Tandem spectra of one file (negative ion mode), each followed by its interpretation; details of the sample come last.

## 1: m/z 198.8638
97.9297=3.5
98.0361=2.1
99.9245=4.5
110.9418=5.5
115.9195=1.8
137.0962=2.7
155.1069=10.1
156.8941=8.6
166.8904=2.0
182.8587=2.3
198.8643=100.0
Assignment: Likely inorganic or metal-containing ion. The spectrum may be mixed. RT 7.8 min. CE 21.5.

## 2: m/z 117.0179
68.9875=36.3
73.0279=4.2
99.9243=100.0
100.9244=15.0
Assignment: Likely inorganic or metal-containing ion. This scan alone may not settle the call. The spectrum may be mixed. RT 7.9 min. CE 21.5.

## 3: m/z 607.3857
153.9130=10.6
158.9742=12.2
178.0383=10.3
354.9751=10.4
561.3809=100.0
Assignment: Losses from the precursor: CH2O2 to 561.3809. Best ion formula, uncertain: C34H55O9-. RT 7.9 min. CE 21.5.

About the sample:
Species: Solanum lycopersicum
Acquired on: Thermo Q Exactive Plus Orbitrap
Study design: Lipidome of tomato roots under hypoxia (48 h waterlogging) compared with control plants, analysed by reversed-phase LC-MS/MS. Nine biological replicates per condition, each injected as technical replicates in two polarity runs.
Sample: method: C30 reversed phase, negative mode; strain: Moneymaker; extract: isopropanol/chloroform/methanol lipid extraction; material: roots; treatment: hypoxia (48 h waterlogging)
Dataset: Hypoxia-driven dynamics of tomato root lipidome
